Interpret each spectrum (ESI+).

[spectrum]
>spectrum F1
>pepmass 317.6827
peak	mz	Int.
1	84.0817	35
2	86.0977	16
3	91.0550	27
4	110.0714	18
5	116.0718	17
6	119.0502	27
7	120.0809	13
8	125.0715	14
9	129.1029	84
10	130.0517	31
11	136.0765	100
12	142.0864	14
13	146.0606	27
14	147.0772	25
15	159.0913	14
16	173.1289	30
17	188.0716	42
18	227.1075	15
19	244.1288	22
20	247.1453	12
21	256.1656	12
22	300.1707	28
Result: By mass alone: 116.0718 C5H10NO2+, 86.0977 C5H12N+, 84.0817 C5H10N+. RT = 2.5 min

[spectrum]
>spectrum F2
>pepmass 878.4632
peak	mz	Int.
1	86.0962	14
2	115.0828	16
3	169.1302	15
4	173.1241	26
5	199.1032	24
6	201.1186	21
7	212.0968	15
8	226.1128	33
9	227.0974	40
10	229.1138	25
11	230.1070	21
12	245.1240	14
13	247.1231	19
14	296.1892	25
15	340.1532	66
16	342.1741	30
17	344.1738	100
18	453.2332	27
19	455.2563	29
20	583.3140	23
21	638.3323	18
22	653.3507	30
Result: By mass alone: 86.0962 C5H12N+. RT = 4.6 min

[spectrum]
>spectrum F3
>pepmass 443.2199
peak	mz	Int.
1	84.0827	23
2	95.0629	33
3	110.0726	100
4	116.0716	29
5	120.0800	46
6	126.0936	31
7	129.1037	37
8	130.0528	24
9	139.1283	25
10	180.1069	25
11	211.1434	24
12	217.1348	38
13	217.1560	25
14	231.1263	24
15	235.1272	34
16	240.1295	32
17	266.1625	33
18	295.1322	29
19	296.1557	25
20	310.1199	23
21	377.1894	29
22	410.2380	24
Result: By mass alone: 116.0716 C5H10NO2+, 84.0827 C5H10N+. RT = 4.7 min

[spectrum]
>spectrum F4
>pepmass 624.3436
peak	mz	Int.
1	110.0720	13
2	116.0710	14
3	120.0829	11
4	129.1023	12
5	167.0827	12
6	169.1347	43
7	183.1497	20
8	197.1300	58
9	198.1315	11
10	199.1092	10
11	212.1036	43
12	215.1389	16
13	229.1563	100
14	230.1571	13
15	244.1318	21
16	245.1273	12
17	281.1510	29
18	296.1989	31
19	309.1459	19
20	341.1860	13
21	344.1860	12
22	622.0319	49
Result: By mass alone: 116.0710 C5H10NO2+. RT = 4.2 min

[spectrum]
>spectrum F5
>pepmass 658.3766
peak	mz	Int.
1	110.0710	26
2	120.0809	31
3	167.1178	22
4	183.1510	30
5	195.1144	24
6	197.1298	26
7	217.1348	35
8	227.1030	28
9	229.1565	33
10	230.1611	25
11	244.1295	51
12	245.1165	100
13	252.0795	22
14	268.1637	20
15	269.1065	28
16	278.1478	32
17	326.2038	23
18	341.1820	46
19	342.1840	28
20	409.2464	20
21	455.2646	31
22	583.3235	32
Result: Unassigned. RT = 4.5 min

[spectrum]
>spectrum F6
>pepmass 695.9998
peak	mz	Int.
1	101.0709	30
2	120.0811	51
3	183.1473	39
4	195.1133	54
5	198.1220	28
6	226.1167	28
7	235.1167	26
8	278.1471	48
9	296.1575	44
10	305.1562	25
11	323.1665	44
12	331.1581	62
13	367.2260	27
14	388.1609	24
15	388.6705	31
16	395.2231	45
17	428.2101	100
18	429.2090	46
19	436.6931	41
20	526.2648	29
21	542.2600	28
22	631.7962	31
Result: By mass alone: 101.0709 C4H9N2O+. RT = 5.0 min

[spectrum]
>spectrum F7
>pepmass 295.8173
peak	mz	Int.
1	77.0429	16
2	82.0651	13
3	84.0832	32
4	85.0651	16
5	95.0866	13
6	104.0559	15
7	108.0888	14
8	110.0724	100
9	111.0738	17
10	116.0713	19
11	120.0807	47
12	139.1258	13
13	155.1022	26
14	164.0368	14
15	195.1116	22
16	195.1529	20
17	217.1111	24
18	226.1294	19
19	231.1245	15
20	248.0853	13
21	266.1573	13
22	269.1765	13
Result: By mass alone: 95.0866 C7H11+. RT = 4.9 min

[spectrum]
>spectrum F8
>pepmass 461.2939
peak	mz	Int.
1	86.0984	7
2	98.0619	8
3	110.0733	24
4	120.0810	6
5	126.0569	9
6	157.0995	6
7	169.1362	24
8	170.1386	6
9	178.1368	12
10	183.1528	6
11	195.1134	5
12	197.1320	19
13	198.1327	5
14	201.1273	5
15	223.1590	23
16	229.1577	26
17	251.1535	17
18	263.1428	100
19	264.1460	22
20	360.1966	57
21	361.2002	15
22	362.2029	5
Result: By mass alone: 126.0569 C6H8NO2+, 98.0619 C5H8NO+, 86.0984 C5H12N+. RT = 3.3 min

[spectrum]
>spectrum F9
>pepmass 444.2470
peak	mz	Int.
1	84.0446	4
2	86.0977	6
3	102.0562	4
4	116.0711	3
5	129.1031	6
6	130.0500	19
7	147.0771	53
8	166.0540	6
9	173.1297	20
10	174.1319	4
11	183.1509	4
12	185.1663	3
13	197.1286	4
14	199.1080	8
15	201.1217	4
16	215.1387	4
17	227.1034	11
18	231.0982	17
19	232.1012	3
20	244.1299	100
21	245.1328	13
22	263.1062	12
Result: Ion C19H34N5O7+, likely [M+H]+ of C19H33N5O7; structure open. A better scan would help confirm this. RT = 2.2 min

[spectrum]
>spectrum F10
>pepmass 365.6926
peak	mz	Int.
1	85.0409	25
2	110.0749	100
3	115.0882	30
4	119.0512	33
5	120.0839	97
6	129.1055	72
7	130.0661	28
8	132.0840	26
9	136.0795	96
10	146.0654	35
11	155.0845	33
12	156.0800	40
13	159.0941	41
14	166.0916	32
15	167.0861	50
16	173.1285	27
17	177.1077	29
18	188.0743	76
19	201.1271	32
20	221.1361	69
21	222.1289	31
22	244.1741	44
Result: By mass alone: 115.0882 C5H11N2O+, 85.0409 C3H5N2O+. RT = 3.1 min

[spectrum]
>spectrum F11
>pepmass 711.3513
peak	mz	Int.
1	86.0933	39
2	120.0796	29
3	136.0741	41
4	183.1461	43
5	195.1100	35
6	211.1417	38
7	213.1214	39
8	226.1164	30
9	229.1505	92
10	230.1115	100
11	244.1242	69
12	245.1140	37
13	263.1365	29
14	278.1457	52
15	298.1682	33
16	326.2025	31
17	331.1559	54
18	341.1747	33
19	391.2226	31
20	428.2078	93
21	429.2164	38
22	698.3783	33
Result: Unknown. RT = 4.3 min

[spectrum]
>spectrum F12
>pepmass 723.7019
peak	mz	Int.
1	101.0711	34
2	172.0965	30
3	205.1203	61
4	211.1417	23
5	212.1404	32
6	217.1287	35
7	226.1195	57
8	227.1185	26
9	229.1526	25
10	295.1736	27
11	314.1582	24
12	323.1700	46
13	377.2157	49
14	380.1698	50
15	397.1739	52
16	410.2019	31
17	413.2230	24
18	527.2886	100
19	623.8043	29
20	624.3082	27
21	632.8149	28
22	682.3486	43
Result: By mass alone: 101.0711 C4H9N2O+. RT = 5.4 min

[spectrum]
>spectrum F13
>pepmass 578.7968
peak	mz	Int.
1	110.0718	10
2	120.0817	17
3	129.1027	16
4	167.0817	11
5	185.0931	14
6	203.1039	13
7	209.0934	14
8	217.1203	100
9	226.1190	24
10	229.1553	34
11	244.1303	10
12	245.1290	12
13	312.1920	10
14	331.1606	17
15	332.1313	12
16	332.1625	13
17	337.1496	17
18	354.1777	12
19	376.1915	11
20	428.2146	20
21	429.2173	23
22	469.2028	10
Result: Unassigned. RT = 2.7 min

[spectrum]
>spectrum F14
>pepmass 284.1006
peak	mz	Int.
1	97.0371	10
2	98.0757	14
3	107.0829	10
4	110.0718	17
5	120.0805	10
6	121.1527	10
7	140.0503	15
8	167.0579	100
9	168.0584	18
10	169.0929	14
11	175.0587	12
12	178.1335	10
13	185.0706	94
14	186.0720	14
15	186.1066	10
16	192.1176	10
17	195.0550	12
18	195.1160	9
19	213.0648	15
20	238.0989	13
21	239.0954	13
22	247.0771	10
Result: Ion C15H14N3O3+, likely [M+H]+ of C15H13N3O3; structure open. RT = 5.0 min.
Chance of each structure for C15H13N3O3 [M+H]+: 2-(9H-pyrido[3,4-b]indole-3-carbonylamino)propanoic acid, CC(NC(=O)c1cc2c(cn1)[nH]c1ccccc12)C(=O)O, p=38%; methyl 2-(9H-pyrido[3,4-b]indole-3-carbonylamino)acetate, COC(=O)CNC(=O)c1cc2c(cn1)[nH]c1ccccc12, p=5%; other, p=57%

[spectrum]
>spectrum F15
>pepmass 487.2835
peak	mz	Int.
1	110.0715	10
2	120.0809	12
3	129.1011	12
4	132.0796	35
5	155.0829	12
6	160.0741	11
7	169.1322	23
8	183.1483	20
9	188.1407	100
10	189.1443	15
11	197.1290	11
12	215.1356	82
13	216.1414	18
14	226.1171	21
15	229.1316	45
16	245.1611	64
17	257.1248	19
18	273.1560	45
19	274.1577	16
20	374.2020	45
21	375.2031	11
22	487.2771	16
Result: No annotation. RT = 4.3 min

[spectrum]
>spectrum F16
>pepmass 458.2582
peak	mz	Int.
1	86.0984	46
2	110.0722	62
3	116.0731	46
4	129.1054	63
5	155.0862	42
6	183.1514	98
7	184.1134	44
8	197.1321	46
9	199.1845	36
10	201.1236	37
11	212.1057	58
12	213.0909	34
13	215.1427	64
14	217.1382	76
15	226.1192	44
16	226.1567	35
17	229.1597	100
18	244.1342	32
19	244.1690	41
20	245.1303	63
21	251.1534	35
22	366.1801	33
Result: By mass alone: 86.0984 C5H12N+. RT = 3.6 min

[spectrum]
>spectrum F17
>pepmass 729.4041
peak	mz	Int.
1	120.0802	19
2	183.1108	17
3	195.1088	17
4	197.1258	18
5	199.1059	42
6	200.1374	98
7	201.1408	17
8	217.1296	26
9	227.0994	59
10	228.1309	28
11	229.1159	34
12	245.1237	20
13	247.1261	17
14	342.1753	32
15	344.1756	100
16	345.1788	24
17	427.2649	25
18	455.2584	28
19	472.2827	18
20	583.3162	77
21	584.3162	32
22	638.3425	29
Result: Losses from the precursor: C3H9NO2 to 638.3425. RT = 4.6 min

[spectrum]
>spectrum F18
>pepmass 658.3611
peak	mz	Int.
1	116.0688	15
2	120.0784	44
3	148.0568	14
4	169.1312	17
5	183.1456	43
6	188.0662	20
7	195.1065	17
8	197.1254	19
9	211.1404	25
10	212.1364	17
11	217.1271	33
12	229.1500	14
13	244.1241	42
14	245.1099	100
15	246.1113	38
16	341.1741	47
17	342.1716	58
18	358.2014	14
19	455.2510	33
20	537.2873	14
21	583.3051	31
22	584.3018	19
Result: By mass alone: 116.0688 C5H10NO2+. RT = 4.5 min

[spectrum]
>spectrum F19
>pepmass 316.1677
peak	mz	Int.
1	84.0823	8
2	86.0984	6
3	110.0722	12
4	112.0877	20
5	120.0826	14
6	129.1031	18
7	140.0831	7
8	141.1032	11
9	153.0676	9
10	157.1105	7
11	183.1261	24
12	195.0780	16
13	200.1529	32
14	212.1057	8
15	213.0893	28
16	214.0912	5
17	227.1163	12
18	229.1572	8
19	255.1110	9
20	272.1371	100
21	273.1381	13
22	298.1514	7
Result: Tentative formulas, best first: C17H22N3O3+ 0.11. By mass alone: 84.0823 C5H10N+. RT = 2.9 min

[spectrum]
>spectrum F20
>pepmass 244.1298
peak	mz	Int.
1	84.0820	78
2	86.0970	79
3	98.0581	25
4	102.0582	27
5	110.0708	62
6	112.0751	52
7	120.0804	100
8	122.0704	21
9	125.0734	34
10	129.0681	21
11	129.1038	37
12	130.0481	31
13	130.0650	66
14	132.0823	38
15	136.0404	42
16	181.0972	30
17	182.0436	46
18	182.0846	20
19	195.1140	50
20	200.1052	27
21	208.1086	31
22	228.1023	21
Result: Tentative formulas, best first: C10H18N3O4+ 0.34. Losses from the precursor: 2 H2O to 208.1086. By mass alone: 86.0970 C5H12N+, 84.0820 C5H10N+. RT = 2.3 min

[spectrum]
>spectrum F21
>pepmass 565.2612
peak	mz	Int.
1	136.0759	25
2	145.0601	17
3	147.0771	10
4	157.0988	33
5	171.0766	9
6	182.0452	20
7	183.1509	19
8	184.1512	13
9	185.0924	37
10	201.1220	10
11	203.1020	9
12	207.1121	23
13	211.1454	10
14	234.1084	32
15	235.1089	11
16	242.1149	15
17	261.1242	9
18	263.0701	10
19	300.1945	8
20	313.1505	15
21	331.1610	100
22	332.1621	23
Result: Ion C25H37N6O9+, likely [M+H]+ of C25H36N6O9; structure open. Class: Polypeptides. RT = 2.2 min.
Chance of each structure for C25H36N6O9 [M+H]+: CC(N)C(=O)NC(Cc1ccc(O)cc1)C(=O)N1CCCC1C(=O)NC(CO)C(=O)NCC(=O)NC(C)C(=O)O (in silico), p=11%; other, p=89%

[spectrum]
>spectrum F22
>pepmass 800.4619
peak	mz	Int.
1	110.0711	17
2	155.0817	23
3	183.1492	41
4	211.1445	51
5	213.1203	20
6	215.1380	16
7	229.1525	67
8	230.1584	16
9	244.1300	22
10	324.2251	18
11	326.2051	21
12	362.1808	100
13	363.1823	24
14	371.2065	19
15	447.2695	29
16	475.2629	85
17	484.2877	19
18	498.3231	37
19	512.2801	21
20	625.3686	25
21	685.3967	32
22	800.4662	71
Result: Ion formula probably C39H62N9O9+. RT = 4.3 min

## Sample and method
Source given for the study: environmental samples
MS platform: maXis
Preparation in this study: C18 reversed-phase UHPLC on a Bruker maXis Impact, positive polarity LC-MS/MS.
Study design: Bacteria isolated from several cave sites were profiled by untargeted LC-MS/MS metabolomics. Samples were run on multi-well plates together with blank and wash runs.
Material: bacterial isolate
Setting: cave
Data set: Cave Bacteria Metabolic Profiling
Tags: Cave Bacteria
Accession: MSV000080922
